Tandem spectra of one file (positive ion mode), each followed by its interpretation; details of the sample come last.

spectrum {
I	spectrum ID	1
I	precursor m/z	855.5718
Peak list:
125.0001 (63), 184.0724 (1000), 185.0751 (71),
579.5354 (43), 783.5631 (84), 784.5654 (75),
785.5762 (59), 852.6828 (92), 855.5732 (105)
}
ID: Likely the lipid PC 42:10 (C50H80NO8P, [M+H]+). What was isolated is the M+1 isotope of that ion. (p = 0.74). Observed at 12.0 min.

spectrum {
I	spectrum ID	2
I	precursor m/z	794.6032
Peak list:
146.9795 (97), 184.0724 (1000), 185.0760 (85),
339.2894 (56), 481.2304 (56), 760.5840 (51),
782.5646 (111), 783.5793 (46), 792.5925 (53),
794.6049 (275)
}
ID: Likely the lipid PC O-38:5 (C46H84NO7P, [M+H]+). This scan alone may not settle the call. (p = 0.73). Observed at 11.8 min.
Peaks: 794.6049 C46H85NO7P+ precursor; 339.2894 C21H39O3+

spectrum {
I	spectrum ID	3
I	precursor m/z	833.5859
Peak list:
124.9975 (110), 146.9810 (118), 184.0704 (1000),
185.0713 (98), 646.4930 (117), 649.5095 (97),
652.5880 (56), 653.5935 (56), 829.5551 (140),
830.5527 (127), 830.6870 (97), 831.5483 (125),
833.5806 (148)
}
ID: Tentative composition C48H83NO8P+. What was isolated is the M+1 isotope of that ion. Observed at 12.7 min.

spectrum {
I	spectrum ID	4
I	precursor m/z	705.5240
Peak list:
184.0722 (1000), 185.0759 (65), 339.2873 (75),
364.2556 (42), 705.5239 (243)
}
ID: Likely the lipid PC 30:1 (C38H74NO8P, [M+H]+). What was isolated is the M+1 isotope of that ion. (p = 0.86). Observed at 12.2 min.

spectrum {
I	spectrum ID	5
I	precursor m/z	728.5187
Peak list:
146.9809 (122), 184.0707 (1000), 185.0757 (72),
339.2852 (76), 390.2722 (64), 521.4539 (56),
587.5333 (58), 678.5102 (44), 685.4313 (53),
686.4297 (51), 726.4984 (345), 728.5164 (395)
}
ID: Tentative composition C40H75NO8P+. Likely class: Glycerophospholipids. This scan alone may not settle the call. (p = 0.90). Observed at 12.2 min.
Peaks: 728.5164 C40H75NO8P+ precursor; 678.5102 C36H73NO8P+ loss of C4H2; 521.4539 C33H61O4+; 390.2722 C20H41NO4P+; 339.2852 C21H39O3+

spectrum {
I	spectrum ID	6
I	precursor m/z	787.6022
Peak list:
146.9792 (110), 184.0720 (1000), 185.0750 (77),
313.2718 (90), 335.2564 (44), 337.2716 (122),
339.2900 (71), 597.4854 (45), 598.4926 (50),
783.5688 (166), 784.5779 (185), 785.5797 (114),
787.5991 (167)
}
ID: Tentative composition C43H84N2O8P+. Observed at 11.8 min.
Peaks: 787.5991 C43H84N2O8P+ precursor; 598.4926 C35H69NO4P+; 337.2716 C21H37O3+; 335.2564 C21H35O3+; 313.2718 C19H37O3+

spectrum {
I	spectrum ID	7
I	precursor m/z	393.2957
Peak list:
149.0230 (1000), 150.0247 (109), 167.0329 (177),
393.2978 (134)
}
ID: C22H42NaO4+; most likely C22H42O4 as [M+Na]+. No structure assigned. Observed at 11.5 min.

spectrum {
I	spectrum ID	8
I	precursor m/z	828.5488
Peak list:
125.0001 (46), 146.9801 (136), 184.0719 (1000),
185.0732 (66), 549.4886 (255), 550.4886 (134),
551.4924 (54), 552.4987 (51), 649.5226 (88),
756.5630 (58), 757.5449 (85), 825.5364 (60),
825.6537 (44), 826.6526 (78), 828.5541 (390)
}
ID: C48H79NO8P+; most likely C48H78NO8P as [M+H]+. No structure assigned. Likely class: Glycerophospholipids. (p = 0.87). Observed at 11.6 min.
Peaks: 828.5541 C48H79NO8P+ precursor; 756.5630 C46H79NO5P+ loss of C2O3; 552.4987 C34H66NO4+; 550.4886 C31H69NO4P+

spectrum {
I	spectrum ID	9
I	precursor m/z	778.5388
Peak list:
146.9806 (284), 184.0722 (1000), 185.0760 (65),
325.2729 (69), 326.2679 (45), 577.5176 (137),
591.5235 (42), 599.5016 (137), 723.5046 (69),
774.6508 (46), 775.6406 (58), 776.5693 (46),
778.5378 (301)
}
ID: Tentatively the lipid PC 36:6 (C44H76NO8P, [M+H]+). This scan alone may not settle the call. (p = 0.67). Observed at 11.8 min.
Peaks: 778.5378 C44H77NO8P+ precursor; 599.5016 C39H67O4+; 577.5176 C37H69O4+; 326.2679 C19H36NO3+; 325.2729 C20H37O3+

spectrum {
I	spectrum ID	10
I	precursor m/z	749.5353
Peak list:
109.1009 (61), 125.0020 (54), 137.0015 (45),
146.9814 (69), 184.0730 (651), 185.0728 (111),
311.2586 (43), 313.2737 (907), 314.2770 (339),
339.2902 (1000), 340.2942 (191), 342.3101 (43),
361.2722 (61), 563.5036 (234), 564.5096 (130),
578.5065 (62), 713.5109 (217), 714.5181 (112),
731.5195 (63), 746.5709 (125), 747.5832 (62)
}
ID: Precursor loses 2 H2O to 713.5109. Observed at 12.4 min.

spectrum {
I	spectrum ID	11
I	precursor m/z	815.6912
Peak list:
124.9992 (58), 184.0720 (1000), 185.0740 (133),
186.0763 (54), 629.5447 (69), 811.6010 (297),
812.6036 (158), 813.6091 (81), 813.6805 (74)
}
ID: C47H96N2O6P+; most likely C47H95N2O6P as [M+H]+. No structure assigned. This scan alone may not settle the call. (p = 0.78). Observed at 11.4 min.

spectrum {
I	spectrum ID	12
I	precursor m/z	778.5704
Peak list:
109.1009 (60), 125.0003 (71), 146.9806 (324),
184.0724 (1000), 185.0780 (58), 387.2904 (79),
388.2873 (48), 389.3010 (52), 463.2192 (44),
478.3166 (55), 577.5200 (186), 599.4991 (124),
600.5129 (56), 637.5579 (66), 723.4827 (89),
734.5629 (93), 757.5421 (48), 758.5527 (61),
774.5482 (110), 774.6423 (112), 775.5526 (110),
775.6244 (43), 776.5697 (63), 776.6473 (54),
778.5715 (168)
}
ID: Tentative composition C43H82NNaO7P+. Likely class: Glycerophospholipids. This scan alone may not settle the call. (p = 0.72). Observed at 11.3 min.
Peaks: 577.5200 C37H69O4+; 109.1009 C8H13+

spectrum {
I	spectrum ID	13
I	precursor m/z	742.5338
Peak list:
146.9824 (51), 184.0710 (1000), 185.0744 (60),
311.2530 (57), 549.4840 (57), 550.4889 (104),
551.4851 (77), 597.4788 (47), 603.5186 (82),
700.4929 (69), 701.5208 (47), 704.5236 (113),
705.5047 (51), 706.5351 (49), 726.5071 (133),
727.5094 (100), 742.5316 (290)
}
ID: Tentative composition C41H77NO8P+. Observed at 12.2 min.
Peaks: 742.5316 C41H77NO8P+ precursor; 726.5071 C40H73NO8P+ loss of CH4; 704.5236 C38H75NO8P+ loss of C3H2; 700.4929 C38H71NO8P+ loss of C3H6; 551.4851 C38H63O2+; 550.4889 C31H69NO4P+; 549.4840 C35H65O4+

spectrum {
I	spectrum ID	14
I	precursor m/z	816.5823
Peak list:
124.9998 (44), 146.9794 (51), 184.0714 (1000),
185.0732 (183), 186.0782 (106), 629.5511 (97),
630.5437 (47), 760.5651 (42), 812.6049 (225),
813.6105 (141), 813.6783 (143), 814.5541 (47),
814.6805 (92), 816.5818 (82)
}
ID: Tentative composition C46H84NNaO7P+. This scan alone may not settle the call. (p = 0.62). Observed at 11.4 min.

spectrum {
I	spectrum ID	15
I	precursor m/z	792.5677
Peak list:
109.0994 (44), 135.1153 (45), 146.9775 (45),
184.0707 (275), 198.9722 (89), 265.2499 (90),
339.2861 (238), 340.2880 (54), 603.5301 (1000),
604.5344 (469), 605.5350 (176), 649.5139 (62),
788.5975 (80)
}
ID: C42H83NO10P+; most likely C42H79O10P as [M+NH4]+. No structure assigned. Likely class: Glycerophospholipids. This scan alone may not settle the call. (p = 0.79). Observed at 12.8 min.
Peaks: 649.5139 C36H74O7P+; 603.5301 C39H71O4+; 339.2861 C21H39O3+; 265.2499 C18H33O+; 135.1153 C10H15+; 109.0994 C8H13+

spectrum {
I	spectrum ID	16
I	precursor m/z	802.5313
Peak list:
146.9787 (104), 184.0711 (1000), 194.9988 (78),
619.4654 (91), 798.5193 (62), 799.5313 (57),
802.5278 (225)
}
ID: Tentative composition C44H78NNaO8P+. Likely class: Glycerophospholipids. This scan alone may not settle the call. (p = 0.87). Observed at 12.8 min.

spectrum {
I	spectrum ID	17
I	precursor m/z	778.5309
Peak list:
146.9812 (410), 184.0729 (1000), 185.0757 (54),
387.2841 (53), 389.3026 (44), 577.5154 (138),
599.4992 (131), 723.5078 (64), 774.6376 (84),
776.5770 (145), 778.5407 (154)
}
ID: Likely the lipid PC 36:6 (C44H76NO8P, [M+H]+). This scan alone may not settle the call. (p = 0.76). Observed at 11.6 min.
Peaks: 778.5407 C44H77NO8P+ precursor; 599.4992 C39H67O4+; 577.5154 C37H69O4+; 389.3026 C25H41O3+; 387.2841 C25H39O3+

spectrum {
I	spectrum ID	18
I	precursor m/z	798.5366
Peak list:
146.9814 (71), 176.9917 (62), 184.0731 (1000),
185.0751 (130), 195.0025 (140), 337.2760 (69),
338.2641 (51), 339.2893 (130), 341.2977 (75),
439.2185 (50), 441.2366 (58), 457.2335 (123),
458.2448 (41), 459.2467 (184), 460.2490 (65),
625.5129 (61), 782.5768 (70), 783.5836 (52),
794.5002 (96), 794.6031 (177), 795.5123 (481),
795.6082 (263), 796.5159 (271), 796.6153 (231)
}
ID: Tentative composition C42H82KNO8P+. Another ion of the same compound would help confirm this. Observed at 12.0 min.

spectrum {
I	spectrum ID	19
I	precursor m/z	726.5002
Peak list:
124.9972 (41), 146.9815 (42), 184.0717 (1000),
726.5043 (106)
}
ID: Likely the lipid PC 32:4 (C40H72NO8P, [M+H]+). (p = 0.74). Observed at 12.8 min.

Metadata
Source: Homo sapiens
Mass spectrometer: maXis
Clinical group: cystic fibrosis
Material: lung tissue
Extract: ethyl acetate:methanol:water 2:2:1
Dataset: Cystic Fibrosis Human lung tissue
Tags: cystic fibrosis, human tissue, lung
